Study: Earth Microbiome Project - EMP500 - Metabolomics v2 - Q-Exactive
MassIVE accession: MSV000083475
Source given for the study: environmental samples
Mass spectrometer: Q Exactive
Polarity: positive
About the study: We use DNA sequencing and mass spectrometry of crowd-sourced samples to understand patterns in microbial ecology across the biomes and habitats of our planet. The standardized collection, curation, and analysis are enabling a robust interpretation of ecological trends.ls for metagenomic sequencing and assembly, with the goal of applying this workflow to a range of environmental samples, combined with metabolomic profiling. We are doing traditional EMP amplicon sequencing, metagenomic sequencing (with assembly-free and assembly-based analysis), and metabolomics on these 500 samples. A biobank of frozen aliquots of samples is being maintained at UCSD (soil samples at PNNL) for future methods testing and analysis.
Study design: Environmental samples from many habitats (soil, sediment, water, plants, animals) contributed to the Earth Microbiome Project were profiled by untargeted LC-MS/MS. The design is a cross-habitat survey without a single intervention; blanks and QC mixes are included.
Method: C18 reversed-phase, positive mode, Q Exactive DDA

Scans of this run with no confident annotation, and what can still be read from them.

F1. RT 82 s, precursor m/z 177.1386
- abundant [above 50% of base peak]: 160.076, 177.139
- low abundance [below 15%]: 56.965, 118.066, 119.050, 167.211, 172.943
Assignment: Best ion formula, uncertain: C11H17N2+.

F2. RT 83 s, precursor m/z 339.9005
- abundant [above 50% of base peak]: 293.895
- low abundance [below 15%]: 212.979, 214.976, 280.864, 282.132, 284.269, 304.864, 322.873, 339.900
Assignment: Reads as inorganic or metal-containing ion. Confidence 0.80.

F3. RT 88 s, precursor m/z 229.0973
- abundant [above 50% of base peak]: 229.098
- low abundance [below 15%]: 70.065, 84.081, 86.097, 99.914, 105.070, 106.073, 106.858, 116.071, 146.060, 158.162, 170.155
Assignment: Best ion formula, uncertain: C13H13N2O2+.

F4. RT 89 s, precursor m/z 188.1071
- abundant [above 50% of base peak]: 146.060 [C9H8NO+ (C3H6 lost)], 171.158, 188.106 [precursor]
- less abundant [15-50%]: 72.081 [C4H10N+], 84.081 [C5H10N+], 86.097, 87.100, 118.065 [C8H8N+ (C4H6O lost)], 142.069, 144.081 [C10H10N+ (C2H4O lost)], 159.092, 160.076 [C10H10NO+ (C2H4 lost)], 170.097 [C12H12N+ (H2O lost)]
- low abundance [below 15%]: 170.060
Assignment: Ion C12H14NO+, likely [M+H]+ of C12H13NO; structure open. Confidence 0.86.

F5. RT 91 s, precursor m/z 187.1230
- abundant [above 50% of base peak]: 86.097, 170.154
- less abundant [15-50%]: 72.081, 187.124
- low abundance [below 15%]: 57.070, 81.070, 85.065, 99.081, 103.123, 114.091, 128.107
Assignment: Best ion formula, uncertain: C12H15N2+.

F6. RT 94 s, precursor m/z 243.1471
- abundant [above 50% of base peak]: 243.147 [precursor]
- less abundant [15-50%]: 102.091 [C5H12NO+]
- low abundance [below 15%]: 57.071 [C4H9+], 59.064, 77.924, 80.991, 84.081 [C5H10N+], 86.097 [C5H12N+], 110.071, 130.066 [C9H8N+], 136.075 [C8H10NO+]
Assignment: [M+Na]+ of C13H20N2O; best candidate, uncertain: prilocaine, CCCNC(C)C(=O)Nc1ccccc1C. Confidence 0.64.
Candidates for C13H20N2O [M+Na]+, with the chance of each: prilocaine, CCCNC(C)C(=O)Nc1ccccc1C 64% | other 36%

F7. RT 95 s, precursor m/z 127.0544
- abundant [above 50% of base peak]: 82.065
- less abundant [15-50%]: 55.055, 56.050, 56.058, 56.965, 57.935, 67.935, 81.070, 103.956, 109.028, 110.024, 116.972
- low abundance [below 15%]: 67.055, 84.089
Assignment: Unassigned.

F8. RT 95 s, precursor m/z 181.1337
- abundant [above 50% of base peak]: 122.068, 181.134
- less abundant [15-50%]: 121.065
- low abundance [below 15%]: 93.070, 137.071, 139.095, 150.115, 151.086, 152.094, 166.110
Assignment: Ion C10H17N2O+, likely [M+H]+ of C10H16N2O; structure open.

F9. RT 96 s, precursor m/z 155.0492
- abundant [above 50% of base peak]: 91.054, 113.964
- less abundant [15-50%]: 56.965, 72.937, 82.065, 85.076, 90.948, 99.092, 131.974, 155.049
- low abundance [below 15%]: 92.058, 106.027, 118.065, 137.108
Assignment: Best ion formula, uncertain: C11H7O+. Much of the strong signal is not assigned to this ion.

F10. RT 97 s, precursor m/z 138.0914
- abundant [above 50% of base peak]: 91.054 [C7H7+ (CH5NO lost)], 93.061, 121.065 [C8H9O+ (NH3 lost)]
- less abundant [15-50%]: 92.058
- low abundance [below 15%]: 67.055, 103.054, 114.971, 138.092 [precursor]
Assignment: Composition C8H12NO+; not identified further. A better scan would help confirm this. Confidence 0.98.

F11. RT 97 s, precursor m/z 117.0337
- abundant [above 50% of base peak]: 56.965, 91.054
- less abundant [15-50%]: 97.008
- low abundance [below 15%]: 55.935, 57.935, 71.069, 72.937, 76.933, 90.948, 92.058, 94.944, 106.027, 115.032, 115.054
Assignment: Not annotated.

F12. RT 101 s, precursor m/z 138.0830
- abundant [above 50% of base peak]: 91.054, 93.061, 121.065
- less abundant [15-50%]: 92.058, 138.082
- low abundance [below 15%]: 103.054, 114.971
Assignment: Best ion formula, uncertain: C8H10NO+. What was isolated is the M+2 isotope of that ion.

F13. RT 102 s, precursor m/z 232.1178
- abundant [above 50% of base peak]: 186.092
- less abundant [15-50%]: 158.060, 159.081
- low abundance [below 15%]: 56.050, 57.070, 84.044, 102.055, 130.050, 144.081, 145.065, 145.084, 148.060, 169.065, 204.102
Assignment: Best ion formula, uncertain: C10H18NO5+. This spectrum alone may not be enough to confirm it.

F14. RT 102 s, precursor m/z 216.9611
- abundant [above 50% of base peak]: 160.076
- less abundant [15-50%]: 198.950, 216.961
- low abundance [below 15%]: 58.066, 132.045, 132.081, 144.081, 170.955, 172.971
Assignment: Best ion formula, uncertain: C6H6BrN2O2+. This spectrum alone may not be enough to confirm it.

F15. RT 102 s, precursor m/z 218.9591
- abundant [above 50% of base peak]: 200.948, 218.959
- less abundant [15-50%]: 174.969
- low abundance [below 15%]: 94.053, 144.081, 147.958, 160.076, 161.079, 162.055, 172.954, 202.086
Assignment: Mass differences fit H2O to 200.948, CO2 to 174.969.

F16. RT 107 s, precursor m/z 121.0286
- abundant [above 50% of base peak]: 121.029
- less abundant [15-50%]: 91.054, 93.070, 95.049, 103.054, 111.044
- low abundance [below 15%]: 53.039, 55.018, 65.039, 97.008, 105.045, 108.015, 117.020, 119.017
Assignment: Composition C7H5O2+; not identified further.

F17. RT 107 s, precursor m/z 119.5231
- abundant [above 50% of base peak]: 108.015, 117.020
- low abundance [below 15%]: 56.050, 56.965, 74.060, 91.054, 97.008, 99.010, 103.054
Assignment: No annotation.

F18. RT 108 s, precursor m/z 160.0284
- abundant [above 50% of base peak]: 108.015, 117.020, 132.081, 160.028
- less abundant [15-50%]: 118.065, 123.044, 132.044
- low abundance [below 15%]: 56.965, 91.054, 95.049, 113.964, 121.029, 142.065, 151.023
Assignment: Low-mass fragments fit 95.049 C6H7O+.

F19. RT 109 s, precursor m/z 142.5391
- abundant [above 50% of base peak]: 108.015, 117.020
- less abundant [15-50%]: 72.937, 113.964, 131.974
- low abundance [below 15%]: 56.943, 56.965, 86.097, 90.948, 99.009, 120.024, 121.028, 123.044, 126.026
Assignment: Not annotated.

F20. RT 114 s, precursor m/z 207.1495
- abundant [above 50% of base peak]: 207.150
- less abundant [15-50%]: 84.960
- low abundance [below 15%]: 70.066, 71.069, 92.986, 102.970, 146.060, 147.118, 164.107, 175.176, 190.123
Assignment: Best ion formula, uncertain: C12H19N2O+.

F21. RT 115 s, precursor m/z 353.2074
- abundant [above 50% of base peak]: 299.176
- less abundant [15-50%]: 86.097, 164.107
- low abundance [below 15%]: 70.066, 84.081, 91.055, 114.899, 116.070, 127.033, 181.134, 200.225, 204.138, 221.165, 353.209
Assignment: Candidate ion formulas, none certain: C18H29N2O5+ (73% of fragment height). Top candidate: [M+H]+ of C18H28N2O5. If C18H29N2O5+: peaks explained: 299.176 C18H23N2O2+, 221.165 C13H21N2O+, 204.138 C13H18NO+, 181.134 C10H17N2O+, 164.107 C10H14NO+, 116.070 C5H10NO2+, 86.097 C5H12N+, 84.081 C5H10N+, 70.066 C4H8N+. Mass differences fit 3 H2O to 299.176.

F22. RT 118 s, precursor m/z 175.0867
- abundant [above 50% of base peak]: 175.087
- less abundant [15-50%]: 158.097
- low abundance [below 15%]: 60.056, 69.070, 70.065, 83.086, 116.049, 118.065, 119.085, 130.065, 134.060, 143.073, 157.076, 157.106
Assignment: Best ion formula, uncertain: C10H11N2O+. May be an in-source fragment.

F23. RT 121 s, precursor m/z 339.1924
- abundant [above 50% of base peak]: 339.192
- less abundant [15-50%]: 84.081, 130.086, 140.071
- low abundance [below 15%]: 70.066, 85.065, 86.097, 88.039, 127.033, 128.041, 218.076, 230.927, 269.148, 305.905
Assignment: Candidate ion formulas, none certain: C17H27N2O5+ (60% of fragment height). Low-mass fragments fit 140.071 C7H10NO2+, 130.086 C6H12NO2+, 88.039 C3H6NO2+, 86.097 C5H12N+, 85.065 C5H9O+, 84.081 C5H10N+, 70.066 C4H8N+. Often a marker: 86.097 (leucine or isoleucine immonium), 84.081 (lysine or pipecolate immonium), 70.066 (proline immonium); isomers are possible.

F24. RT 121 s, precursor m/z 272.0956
- abundant [above 50% of base peak]: 140.038 [C3H10NO3S+]
- less abundant [15-50%]: 105.070 [C8H9+]
- low abundance [below 15%]: 123.011 [C3H7O3S+], 133.032 [C5H9O2S+], 272.096 [precursor]
Assignment: Best ion formula, uncertain: C12H18NO4S+. Confidence 0.68.

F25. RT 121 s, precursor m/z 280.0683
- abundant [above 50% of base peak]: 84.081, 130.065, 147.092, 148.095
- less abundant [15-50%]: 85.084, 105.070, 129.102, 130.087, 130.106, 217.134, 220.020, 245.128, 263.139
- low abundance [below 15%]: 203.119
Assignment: Low-mass fragments fit 130.087 C6H12NO2+, 130.065 C9H8N+, 129.102 C6H13N2O+, 105.070 C8H9+, 84.081 C5H10N+. Often a marker: 130.065 (indole methylene), 84.081 (lysine or pipecolate immonium); isomers are possible.

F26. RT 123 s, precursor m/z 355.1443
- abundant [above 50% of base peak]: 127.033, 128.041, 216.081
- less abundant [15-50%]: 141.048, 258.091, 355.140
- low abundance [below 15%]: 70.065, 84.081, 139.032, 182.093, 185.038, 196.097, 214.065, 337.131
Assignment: Candidate ion formulas, none certain: C15H23N4O4S+ (90% of fragment height). Low-mass fragments fit 84.081 C5H10N+, 70.065 C4H8N+.

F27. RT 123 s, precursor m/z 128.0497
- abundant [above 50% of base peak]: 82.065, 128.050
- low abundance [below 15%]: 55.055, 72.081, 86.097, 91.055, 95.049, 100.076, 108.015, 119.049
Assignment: Best ion formula, uncertain: C9H6N+. This ion alone may not settle the call.

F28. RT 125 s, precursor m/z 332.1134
- abundant [above 50% of base peak]: 286.108 [C16H16NO4+ (CH2O2 lost)], 332.114 [precursor]
- less abundant [15-50%]: 74.024 [C2H4NO2+], 163.045, 164.048, 171.081 [C12H11O+], 173.129, 195.080 [C14H11O+], 228.066 [C13H10NO3+], 269.081 [C16H13O4+ (CH5NO2 lost)], 274.071 [C14H12NO5+ (C3H6O lost)]
- low abundance [below 15%]: 86.097 [C5H12N+], 222.092 [C15H12NO+], 223.075 [C15H11O2+]
Assignment: Ion C17H18NO6+, likely [M+H]+ of C17H17NO6; structure open. Confidence 0.71.

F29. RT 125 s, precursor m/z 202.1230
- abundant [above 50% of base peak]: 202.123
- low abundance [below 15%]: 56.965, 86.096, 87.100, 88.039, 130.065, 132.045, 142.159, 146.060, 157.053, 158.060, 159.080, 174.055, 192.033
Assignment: Best ion formula, uncertain: C13H16NO+. A better scan would help confirm this.
